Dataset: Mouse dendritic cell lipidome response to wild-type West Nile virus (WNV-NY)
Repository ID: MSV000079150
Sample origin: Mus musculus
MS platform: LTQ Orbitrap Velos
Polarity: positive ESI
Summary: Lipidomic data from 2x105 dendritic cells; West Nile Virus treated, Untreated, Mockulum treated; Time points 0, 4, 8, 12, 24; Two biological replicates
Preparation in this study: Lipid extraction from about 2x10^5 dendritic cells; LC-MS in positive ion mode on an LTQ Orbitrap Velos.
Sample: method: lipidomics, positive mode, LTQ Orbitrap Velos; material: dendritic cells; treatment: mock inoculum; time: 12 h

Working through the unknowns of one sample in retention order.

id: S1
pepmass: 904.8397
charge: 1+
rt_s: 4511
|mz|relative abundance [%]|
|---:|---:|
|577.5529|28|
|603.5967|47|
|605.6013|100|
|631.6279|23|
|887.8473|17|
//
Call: Ion formula probably C57H110NO6+. This scan alone may not settle the call. Some main peaks are unassigned, so the spectrum may be mixed.

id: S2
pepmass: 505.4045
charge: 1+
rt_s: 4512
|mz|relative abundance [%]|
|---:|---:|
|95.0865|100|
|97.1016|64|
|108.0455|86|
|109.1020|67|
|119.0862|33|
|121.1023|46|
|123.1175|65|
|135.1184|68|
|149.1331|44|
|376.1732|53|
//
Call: By mass alone: 149.1331 C11H17+, 135.1184 C10H15+, 123.1175 C9H15+, 121.1023 C9H13+, 109.1020 C8H13+, 108.0455 C6H6NO+, 97.1016 C7H13+, 95.0865 C7H11+. Tentative formulas, best first: C30H53N2O4+ (score 0.57, explains 62%). Top candidate: [M+H]+ of C30H52N2O4. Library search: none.

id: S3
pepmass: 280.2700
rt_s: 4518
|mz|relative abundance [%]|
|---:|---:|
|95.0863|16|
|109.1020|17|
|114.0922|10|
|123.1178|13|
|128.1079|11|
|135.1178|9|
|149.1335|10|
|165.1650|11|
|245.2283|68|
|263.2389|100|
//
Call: No confident formula. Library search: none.

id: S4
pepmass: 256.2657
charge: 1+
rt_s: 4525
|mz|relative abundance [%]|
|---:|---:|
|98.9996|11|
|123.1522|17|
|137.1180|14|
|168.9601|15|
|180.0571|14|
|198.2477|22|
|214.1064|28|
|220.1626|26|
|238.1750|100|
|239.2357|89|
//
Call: Ion formula probably C16H34NO+.

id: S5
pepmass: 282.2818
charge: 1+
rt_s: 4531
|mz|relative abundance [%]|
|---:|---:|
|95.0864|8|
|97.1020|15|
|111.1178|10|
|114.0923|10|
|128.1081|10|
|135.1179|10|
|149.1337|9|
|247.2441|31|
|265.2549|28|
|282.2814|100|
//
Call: Losses from the precursor: NH3 to 265.2549, H2O + NH3 to 247.2441. Tentatively the lipid FA 18:1 amide (C18H35NO, [M+H]+).

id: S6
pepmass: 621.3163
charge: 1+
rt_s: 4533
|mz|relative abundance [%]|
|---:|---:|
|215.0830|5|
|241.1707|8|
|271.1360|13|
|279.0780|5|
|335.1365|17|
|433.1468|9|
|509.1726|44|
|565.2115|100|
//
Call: The ion is C33H51O7P2+. This scan alone may not settle the call. Some main peaks are unassigned, so the spectrum may be mixed.

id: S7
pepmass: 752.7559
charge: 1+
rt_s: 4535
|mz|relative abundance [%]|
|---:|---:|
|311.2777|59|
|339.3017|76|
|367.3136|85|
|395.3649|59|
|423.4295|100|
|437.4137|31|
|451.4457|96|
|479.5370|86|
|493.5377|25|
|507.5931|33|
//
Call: Ion formula probably C48H98NO4+. This scan alone may not settle the call.

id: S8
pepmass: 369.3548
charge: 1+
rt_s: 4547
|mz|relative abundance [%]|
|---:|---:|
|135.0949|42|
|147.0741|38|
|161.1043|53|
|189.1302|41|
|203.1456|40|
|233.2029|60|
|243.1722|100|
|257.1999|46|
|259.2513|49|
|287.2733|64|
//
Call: The ion is C27H45+. This scan alone may not settle the call. Some main peaks are unassigned, so the spectrum may be mixed.

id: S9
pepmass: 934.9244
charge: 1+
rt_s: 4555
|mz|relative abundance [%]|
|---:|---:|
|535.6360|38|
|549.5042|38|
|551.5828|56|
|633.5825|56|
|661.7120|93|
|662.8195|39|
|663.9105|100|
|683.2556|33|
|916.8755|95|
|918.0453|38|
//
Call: Ion formula probably C60H120NO5+. This scan alone may not settle the call.

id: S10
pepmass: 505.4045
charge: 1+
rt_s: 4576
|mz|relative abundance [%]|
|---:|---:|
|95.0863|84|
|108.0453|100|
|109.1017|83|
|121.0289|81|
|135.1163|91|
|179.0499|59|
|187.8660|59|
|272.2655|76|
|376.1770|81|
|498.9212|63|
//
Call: Ion formula probably C30H53N2O4+. This scan alone may not settle the call.

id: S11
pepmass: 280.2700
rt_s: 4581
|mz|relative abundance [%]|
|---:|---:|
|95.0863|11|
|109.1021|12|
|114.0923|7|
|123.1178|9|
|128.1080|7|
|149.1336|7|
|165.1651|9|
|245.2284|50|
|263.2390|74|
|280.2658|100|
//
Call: No confident formula. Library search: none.

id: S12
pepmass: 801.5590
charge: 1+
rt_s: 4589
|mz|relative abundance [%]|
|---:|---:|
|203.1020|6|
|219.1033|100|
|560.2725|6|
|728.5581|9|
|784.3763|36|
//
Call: Likely Irganox 3114, CC(C)(C)c1cc(Cn2c(=O)n(Cc3cc(C(C)(C)C)c(O)c(C(C)(C)C)c3)c(=O)n(Cc3cc(C(C)(C)C)c(O)c(C(C)(C)C)c3)c2=O)cc(C(C)(C)C)c1O or a close isomer (C48H69N3O6, [M+NH4]+). This scan alone may not settle the call.
Structure candidates for C48H69N3O6 [M+NH4]+, most likely first: 0.38 Irganox 3114, CC(C)(C)c1cc(Cn2c(=O)n(Cc3cc(C(C)(C)C)c(O)c(C(C)(C)C)c3)c(=O)n(Cc3cc(C(C)(C)C)c(O)c(C(C)(C)C)c3)c2=O)cc(C(C)(C)C)c1O; 0.62 other

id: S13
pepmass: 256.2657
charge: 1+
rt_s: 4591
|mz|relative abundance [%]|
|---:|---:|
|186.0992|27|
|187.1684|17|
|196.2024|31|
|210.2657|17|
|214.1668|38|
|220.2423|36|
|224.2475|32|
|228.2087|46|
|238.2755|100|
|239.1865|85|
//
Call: Ion formula probably C16H34NO+. This scan alone may not settle the call. Some main peaks are unassigned, so the spectrum may be mixed.

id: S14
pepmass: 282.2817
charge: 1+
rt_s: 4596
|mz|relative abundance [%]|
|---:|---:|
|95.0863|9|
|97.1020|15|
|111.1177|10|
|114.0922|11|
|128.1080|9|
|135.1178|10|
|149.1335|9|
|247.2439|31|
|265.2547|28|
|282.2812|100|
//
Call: Losses from the precursor: NH3 to 265.2547, H2O + NH3 to 247.2439. Tentatively the lipid FA 18:1 amide (C18H35NO, [M+H]+).

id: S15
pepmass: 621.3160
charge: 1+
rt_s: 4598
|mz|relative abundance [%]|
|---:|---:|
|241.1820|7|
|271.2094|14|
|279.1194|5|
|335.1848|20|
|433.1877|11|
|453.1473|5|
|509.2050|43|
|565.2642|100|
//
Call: The ion is C33H51O7P2+. This scan alone may not settle the call.

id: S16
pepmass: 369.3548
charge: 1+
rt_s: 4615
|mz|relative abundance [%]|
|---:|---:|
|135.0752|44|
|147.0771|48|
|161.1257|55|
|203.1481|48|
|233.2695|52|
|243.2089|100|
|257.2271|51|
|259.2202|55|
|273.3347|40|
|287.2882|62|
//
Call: The ion is C27H45+. This scan alone may not settle the call. Some main peaks are unassigned, so the spectrum may be mixed.

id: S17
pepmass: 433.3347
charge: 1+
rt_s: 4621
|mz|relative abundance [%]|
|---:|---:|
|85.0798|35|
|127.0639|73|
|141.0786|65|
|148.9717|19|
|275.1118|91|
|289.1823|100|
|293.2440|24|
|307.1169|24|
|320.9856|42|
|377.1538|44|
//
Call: Ion formula probably C27H45O4+. Some main peaks are unassigned, so the spectrum may be mixed.

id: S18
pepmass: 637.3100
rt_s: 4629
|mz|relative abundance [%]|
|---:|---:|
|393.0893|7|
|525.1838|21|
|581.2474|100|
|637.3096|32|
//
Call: Losses from the precursor: C4H8 to 581.2474. Tentative formulas, best first: C33H49O10S+ (score 0.56, explains 100%). Top candidate: [M+H]+ of C33H48O10S. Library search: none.

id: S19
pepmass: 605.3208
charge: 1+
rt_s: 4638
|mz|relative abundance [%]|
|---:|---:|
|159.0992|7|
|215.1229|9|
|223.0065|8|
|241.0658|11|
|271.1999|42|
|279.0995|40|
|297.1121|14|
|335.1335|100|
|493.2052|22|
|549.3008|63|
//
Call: The ion is C33H51O6P2+. This scan alone may not settle the call.

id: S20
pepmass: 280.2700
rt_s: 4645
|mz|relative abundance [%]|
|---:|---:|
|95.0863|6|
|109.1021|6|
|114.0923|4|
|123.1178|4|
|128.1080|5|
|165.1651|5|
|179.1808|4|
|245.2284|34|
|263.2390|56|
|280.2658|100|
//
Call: No confident formula. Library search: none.

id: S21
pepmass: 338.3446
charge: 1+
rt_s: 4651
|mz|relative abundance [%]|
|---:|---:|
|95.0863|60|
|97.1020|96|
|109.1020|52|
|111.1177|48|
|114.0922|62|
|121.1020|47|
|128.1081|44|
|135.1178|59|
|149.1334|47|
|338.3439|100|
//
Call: C22H44NO+; most likely C22H43NO as [M+H]+. No structure assigned. Class: Fatty Acyls.

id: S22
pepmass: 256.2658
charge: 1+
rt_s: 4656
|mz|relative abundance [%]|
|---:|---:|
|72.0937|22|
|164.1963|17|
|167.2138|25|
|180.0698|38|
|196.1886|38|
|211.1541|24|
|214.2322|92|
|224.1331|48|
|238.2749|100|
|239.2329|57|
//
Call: Ion formula probably C16H34NO+. Some main peaks are unassigned, so the spectrum may be mixed.

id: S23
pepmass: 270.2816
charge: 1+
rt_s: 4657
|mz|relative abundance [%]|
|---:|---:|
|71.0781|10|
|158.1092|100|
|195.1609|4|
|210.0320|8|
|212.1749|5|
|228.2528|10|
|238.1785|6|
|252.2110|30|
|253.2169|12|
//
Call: Ion formula probably C17H36NO+. Some main peaks are unassigned, so the spectrum may be mixed.

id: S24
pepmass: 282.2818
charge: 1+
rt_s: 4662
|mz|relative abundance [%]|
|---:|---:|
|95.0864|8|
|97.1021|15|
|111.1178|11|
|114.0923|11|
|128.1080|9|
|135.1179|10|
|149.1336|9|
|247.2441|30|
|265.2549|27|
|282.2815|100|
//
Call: Losses from the precursor: NH3 to 265.2549, H2O + NH3 to 247.2441. Tentatively the lipid FA 18:1 amide (C18H35NO, [M+H]+).

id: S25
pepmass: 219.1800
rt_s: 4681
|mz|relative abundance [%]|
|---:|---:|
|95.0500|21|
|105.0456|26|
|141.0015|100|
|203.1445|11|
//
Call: No confident formula. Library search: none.

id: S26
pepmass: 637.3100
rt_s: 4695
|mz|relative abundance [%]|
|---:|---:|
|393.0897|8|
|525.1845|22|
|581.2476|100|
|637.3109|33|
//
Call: Losses from the precursor: C4H8 to 581.2476. Tentative formulas, best first: C33H49O10S+ (score 0.56, explains 100%). Top candidate: [M+H]+ of C33H48O10S. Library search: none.

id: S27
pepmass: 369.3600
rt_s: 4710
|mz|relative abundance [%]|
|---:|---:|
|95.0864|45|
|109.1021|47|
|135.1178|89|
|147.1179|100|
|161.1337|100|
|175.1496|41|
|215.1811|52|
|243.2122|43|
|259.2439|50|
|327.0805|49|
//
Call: By mass alone: 161.1337 C12H17+, 147.1179 C11H15+, 135.1178 C10H15+, 109.1021 C8H13+, 95.0864 C7H11+. No confident formula. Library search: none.

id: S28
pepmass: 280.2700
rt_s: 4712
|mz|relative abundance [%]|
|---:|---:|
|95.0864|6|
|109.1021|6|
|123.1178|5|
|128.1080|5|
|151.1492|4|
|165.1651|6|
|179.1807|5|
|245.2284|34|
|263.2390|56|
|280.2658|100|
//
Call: No confident formula. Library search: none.

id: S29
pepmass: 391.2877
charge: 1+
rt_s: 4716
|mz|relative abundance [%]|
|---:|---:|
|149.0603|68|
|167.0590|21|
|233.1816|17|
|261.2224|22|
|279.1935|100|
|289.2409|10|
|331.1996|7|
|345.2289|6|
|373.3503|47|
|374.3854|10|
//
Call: Ion formula probably C24H39O4+.

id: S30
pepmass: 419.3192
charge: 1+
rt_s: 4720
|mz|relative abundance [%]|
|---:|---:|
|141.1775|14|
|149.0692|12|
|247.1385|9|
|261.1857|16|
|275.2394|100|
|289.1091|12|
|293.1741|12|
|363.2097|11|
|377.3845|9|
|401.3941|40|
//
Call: Ion formula probably C26H43O4+.
